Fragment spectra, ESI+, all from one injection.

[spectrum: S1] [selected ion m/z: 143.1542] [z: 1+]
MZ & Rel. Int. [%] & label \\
55.055 & 4 &  \\
56.966 & 4 &  \\
58.066 & 4 &  \\
62.930 & 5 &  \\
70.013 & 6 &  \\
71.050 & 6 &  \\
72.081 & 19 & C4H10N+ loss of C4H9N \\
79.018 & 24 &  \\
81.070 & 4 &  \\
84.960 & 63 &  \\
85.065 & 5 &  \\
85.077 & 10 & C4H9N2+ loss of C4H10 \\
86.097 & 3 &  \\
88.024 & 11 &  \\
97.008 & 5 &  \\
97.102 & 4 & C7H13+ loss of CH6N2 \\
98.060 & 3 &  \\
98.097 & 4 & C6H12N+ loss of C2H7N \\
100.112 & 71 & C6H14N+ loss of C2H5N \\
101.116 & 3 &  \\
102.013 & 7 &  \\
102.971 & 10 &  \\
103.956 & 8 &  \\
107.086 & 4 &  \\
113.107 & 2 &  \\
114.115 & 100 &  \\
115.119 & 9 &  \\
115.123 & 2 &  \\
116.972 & 3 &  \\
120.024 & 27 &  \\
120.981 & 3 &  \\
121.966 & 34 &  \\
122.019 & 10 &  \\
125.096 & 3 &  \\
138.034 & 3 &  \\
143.154 & 13 & C8H19N2+ (precursor) \\
//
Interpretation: C8H19N2+; most likely C8H18N2 as [M+H]+. No structure assigned. (p = 0.73). Eluted at 207 s.

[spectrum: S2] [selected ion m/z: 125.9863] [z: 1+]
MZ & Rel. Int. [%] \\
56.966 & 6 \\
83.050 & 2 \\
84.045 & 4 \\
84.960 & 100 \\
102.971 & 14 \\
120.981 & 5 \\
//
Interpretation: Likely calcium adduct ion: CaC3H4NO2+. (p = 0.65). Eluted at 208 s.

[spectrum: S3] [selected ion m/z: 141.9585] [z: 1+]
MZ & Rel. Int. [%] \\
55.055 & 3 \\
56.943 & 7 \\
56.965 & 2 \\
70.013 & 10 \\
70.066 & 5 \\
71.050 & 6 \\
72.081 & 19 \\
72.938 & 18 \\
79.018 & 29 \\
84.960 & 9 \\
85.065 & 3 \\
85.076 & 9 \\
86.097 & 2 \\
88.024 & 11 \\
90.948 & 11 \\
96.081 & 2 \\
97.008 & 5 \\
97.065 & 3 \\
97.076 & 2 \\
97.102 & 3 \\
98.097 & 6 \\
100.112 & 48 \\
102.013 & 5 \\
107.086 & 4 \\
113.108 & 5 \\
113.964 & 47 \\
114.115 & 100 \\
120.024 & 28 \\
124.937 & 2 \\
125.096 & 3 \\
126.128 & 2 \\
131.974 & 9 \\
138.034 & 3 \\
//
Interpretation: Likely iron adduct ion: FeC3H4NO2+. A better scan would help confirm this. (p = 0.95). Eluted at 210 s.

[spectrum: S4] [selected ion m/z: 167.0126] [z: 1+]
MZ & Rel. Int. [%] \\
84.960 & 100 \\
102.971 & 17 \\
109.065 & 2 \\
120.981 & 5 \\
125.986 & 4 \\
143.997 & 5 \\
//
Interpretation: Reads as inorganic or metal-containing ion. (p = 0.80). Eluted at 212 s.

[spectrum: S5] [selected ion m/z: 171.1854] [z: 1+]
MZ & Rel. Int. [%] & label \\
55.055 & 5 & C4H7+ \\
59.050 & 3 &  \\
67.055 & 43 & C5H7+ \\
71.050 & 3 &  \\
72.045 & 4 &  \\
72.081 & 10 & C4H10N+ loss of C6H13N \\
81.070 & 5 & C6H9+ loss of C4H14N2 \\
83.086 & 6 & C6H11+ loss of C4H12N2 \\
85.065 & 3 &  \\
86.097 & 8 & C5H12N+ loss of C5H11N \\
88.953 & 6 &  \\
89.071 & 6 &  \\
91.055 & 3 &  \\
93.070 & 4 &  \\
95.086 & 7 &  \\
100.112 & 100 & C6H14N+ loss of C4H9N \\
101.116 & 7 &  \\
107.951 & 3 &  \\
109.101 & 79 &  \\
110.105 & 4 &  \\
111.081 & 5 &  \\
113.107 & 11 & C6H13N2+ loss of C4H10 \\
119.086 & 7 &  \\
122.019 & 3 &  \\
128.143 & 4 & C8H18N+ loss of C2H5N \\
130.966 & 11 &  \\
131.930 & 2 &  \\
137.096 & 4 &  \\
142.146 & 50 &  \\
143.150 & 5 &  \\
148.027 & 2 &  \\
148.977 & 10 &  \\
149.940 & 2 &  \\
150.014 & 6 &  \\
155.107 & 15 &  \\
171.185 & 10 & C10H23N2+ (precursor) \\
//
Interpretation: C10H23N2+; most likely C10H22N2 as [M+H]+. No structure assigned. (p = 0.85). Eluted at 215 s.

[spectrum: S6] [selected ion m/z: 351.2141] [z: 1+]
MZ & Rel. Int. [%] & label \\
57.071 & 2 & C4H9+ \\
69.034 & 2 & C4H5O+ \\
74.097 & 3 &  \\
80.948 & 2 &  \\
85.065 & 2 & C5H9O+ \\
90.977 & 3 &  \\
91.887 & 2 &  \\
99.044 & 3 & C5H7O2+ \\
107.086 & 4 & C8H11+ \\
109.101 & 2 & C8H13+ \\
111.080 & 2 & C7H11O+ \\
119.930 & 1 &  \\
125.096 & 2 & C8H13O+ \\
135.080 & 2 & C9H11O+ \\
137.096 & 1 & C9H13O+ \\
141.974 & 1 &  \\
147.117 & 2 & C11H15+ \\
149.096 & 2 & C10H13O+ \\
153.091 & 2 & C9H13O2+ \\
158.964 & 2 &  \\
159.053 & 2 &  \\
159.116 & 2 & C12H15+ \\
165.091 & 2 & C10H13O2+ \\
191.780 & 1 &  \\
215.142 & 2 &  \\
280.002 & 2 &  \\
351.214 & 100 & C18H32NaO5+ (precursor) \\
//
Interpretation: Tentative composition C18H32NaO5+. This ion alone may not settle the call. (p = 0.78). Eluted at 215 s.

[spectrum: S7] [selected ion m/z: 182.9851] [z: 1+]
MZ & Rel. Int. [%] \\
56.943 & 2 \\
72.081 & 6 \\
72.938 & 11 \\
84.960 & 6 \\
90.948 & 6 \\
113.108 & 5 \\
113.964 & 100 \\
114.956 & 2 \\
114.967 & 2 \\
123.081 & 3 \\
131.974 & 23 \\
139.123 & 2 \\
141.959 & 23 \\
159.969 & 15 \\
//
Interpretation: Reads as inorganic or metal-containing ion. (p = 0.80). Eluted at 217 s.

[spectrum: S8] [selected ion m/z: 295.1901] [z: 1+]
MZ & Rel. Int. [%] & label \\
71.050 & 13 & C4H7O+ \\
80.948 & 12 &  \\
81.070 & 14 & C6H9+ \\
90.977 & 39 &  \\
93.070 & 14 & C7H9+ \\
95.049 & 14 & C6H7O+ \\
95.086 & 29 & C7H11+ \\
97.065 & 19 & C6H9O+ \\
99.044 & 15 & C5H7O2+ \\
107.086 & 19 & C8H11+ \\
109.065 & 14 & C7H9O+ \\
109.101 & 15 & C8H13+ \\
119.086 & 19 & C9H11+ \\
121.065 & 11 & C8H9O+ \\
121.101 & 31 & C9H13+ \\
123.080 & 25 & C8H11O+ \\
125.060 & 32 & C7H9O2+ \\
125.096 & 12 & C8H13O+ \\
127.112 & 32 & C8H15O+ \\
133.101 & 20 & C10H13+ \\
135.117 & 13 & C10H15+ \\
145.101 & 14 & C11H13+ \\
149.096 & 12 & C10H13O+ \\
151.111 & 14 & C10H15O+ \\
157.049 & 41 & C7H9O4+ \\
157.101 & 13 & C12H13+ \\
159.117 & 12 & C12H15+ \\
163.112 & 14 & C11H15O+ \\
173.096 & 11 &  \\
191.106 & 12 & C12H15O2+ \\
209.117 & 100 & C12H17O3+ loss of C5H10O \\
210.120 & 20 &  \\
237.091 & 16 &  \\
277.180 & 15 & C17H25O3+ loss of H2O \\
277.216 & 15 &  \\
295.188 & 19 & C17H27O4+ (precursor) \\
//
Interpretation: C17H27O4+; most likely C17H26O4 as [M+H]+. No structure assigned. (p = 0.86). Eluted at 219 s.

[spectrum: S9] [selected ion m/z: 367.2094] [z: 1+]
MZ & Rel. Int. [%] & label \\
60.024 & 3 &  \\
61.975 & 3 &  \\
71.050 & 7 & C4H7O+ \\
74.097 & 3 &  \\
81.070 & 5 & C6H9+ \\
90.977 & 6 &  \\
91.889 & 5 &  \\
93.070 & 5 & C7H9+ \\
97.065 & 23 & C6H9O+ \\
98.924 & 4 &  \\
99.044 & 10 & C5H7O2+ \\
105.034 & 6 & C7H5O+ \\
105.070 & 4 & C8H9+ \\
107.086 & 6 & C8H11+ \\
109.065 & 5 & C7H9O+ \\
111.081 & 4 & C7H11O+ \\
123.081 & 8 & C8H11O+ \\
133.101 & 4 & C10H13+ \\
141.091 & 26 & C8H13O2+ \\
149.060 & 62 & C9H9O2+ \\
181.086 & 4 & C10H13O3+ \\
181.122 & 4 & C11H17O2+ \\
183.101 & 6 & C10H15O3+ \\
185.118 & 5 & C10H17O3+ \\
194.115 & 7 &  \\
211.096 & 7 &  \\
249.185 & 4 & C16H25O2+ \\
267.158 & 4 &  \\
327.186 & 4 &  \\
341.277 & 4 &  \\
349.197 & 5 &  \\
367.209 & 100 & C18H32NaO6+ (precursor) \\
//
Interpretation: Tentative composition C18H32NaO6+. A better scan would help confirm this. (p = 0.68). Eluted at 219 s.

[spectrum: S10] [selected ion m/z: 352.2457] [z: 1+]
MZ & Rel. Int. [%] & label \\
80.948 & 8 &  \\
82.998 & 6 &  \\
83.050 & 7 & C5H7O+ \\
90.977 & 8 &  \\
91.887 & 12 &  \\
95.086 & 12 & C7H11+ \\
97.065 & 6 & C6H9O+ \\
99.045 & 12 & C5H7O2+ \\
99.081 & 10 & C6H11O+ \\
109.065 & 7 & C7H9O+ \\
109.101 & 13 & C8H13+ \\
123.080 & 9 & C8H11O+ \\
123.118 & 6 & C9H15+ \\
125.096 & 8 & C8H13O+ \\
149.096 & 7 & C10H13O+ \\
153.091 & 9 & C9H13O2+ \\
154.122 & 12 & C9H16NO+ \\
165.103 & 6 &  \\
167.106 & 6 & C10H15O2+ \\
171.150 & 8 &  \\
175.069 & 6 &  \\
182.154 & 25 & C11H20NO+ \\
183.102 & 7 & C10H15O3+ \\
193.878 & 6 &  \\
194.116 & 9 & C9H17NNaO2+ \\
199.181 & 9 &  \\
231.735 & 7 &  \\
254.757 & 6 &  \\
269.705 & 6 &  \\
293.174 & 8 &  \\
352.245 & 100 & C18H35NNaO4+ (precursor) \\
//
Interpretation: Tentative composition C18H35NNaO4+. This ion alone may not settle the call. (p = 0.79). Eluted at 222 s.

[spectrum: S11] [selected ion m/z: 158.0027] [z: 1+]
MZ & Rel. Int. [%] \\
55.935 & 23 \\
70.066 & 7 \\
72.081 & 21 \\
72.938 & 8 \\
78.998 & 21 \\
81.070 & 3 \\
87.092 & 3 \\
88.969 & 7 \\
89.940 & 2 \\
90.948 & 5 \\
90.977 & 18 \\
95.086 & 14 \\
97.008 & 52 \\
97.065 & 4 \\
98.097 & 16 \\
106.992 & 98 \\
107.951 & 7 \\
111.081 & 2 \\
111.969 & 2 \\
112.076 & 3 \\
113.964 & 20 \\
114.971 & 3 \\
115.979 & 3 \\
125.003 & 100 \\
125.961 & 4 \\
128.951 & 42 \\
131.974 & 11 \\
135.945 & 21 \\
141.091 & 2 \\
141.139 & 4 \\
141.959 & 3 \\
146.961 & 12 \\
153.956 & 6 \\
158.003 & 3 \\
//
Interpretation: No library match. Formula: undetermined. Eluted at 224 s.

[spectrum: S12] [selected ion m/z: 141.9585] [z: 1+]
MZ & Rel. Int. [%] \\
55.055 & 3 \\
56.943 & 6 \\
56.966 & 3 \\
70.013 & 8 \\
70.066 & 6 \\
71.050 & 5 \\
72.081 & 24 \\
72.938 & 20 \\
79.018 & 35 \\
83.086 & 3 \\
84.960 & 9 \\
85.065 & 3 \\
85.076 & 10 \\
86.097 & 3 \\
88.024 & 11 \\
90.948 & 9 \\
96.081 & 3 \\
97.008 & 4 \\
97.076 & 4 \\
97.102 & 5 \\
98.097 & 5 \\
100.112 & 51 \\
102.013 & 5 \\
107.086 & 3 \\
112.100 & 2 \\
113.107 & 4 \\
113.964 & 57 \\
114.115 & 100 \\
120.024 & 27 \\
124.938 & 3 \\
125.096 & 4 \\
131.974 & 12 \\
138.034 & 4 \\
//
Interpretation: Likely iron adduct ion: FeC3H4NO2+. A better scan would help confirm this. (p = 0.95). Eluted at 226 s.

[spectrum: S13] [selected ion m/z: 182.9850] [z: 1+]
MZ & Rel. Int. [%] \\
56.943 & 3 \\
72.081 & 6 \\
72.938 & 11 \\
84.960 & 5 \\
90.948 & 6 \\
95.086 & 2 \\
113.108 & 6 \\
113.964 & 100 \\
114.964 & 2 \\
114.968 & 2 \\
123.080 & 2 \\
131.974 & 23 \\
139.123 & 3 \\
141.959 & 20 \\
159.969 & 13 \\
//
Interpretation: Reads as inorganic or metal-containing ion. (p = 0.80). Eluted at 228 s.

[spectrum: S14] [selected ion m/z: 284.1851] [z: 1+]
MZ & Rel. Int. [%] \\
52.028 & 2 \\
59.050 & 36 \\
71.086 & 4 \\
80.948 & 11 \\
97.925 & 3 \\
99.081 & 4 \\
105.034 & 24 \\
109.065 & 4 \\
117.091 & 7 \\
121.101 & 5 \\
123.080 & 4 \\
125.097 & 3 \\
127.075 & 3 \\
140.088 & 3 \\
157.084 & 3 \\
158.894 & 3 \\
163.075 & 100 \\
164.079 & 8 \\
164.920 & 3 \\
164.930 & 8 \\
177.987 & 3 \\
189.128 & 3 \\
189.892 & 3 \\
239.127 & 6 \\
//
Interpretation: Tentative composition C15H26NO4+. Some main peaks are unassigned, so the spectrum may be mixed. Eluted at 235 s.

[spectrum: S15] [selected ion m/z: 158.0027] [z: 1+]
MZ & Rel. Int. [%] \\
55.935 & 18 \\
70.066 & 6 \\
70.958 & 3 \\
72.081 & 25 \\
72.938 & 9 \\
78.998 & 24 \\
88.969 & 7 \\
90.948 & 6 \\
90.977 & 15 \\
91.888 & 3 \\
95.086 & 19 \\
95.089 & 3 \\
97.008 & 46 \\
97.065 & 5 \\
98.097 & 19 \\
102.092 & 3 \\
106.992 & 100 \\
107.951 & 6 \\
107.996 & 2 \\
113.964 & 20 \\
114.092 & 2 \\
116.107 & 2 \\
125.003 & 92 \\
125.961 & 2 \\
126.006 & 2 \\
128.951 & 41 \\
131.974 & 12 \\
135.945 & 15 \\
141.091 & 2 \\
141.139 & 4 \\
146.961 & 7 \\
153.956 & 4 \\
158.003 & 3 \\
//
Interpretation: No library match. Formula: undetermined. Eluted at 235 s.

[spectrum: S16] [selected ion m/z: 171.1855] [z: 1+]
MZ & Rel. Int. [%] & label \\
55.055 & 2 &  \\
67.055 & 35 & C5H7+ \\
69.070 & 2 &  \\
71.050 & 2 &  \\
72.045 & 4 &  \\
72.081 & 10 & C4H10N+ loss of C6H13N \\
81.070 & 4 &  \\
83.086 & 5 & C6H11+ loss of C4H12N2 \\
85.065 & 2 &  \\
86.097 & 10 & C5H12N+ loss of C5H11N \\
88.953 & 5 &  \\
89.071 & 6 &  \\
91.055 & 3 &  \\
93.070 & 3 &  \\
95.086 & 5 &  \\
97.008 & 3 &  \\
100.112 & 100 & C6H14N+ loss of C4H9N \\
101.116 & 8 &  \\
107.951 & 2 &  \\
109.101 & 73 &  \\
110.105 & 4 &  \\
111.081 & 4 &  \\
113.107 & 11 & C6H13N2+ loss of C4H10 \\
119.086 & 5 &  \\
122.019 & 3 &  \\
128.143 & 5 & C8H18N+ loss of C2H5N \\
130.008 & 2 &  \\
130.966 & 7 &  \\
137.096 & 3 &  \\
142.146 & 39 &  \\
143.150 & 3 &  \\
148.977 & 7 &  \\
149.940 & 3 &  \\
150.014 & 6 &  \\
155.106 & 15 &  \\
171.185 & 10 & C10H23N2+ (precursor) \\
//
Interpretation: C10H23N2+; most likely C10H22N2 as [M+H]+. No structure assigned. (p = 0.85). Eluted at 236 s.

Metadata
Sample origin: Homo sapiens
Acquired on: Q Exactive
Study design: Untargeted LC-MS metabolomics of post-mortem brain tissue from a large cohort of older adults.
Material: brain tissue
Data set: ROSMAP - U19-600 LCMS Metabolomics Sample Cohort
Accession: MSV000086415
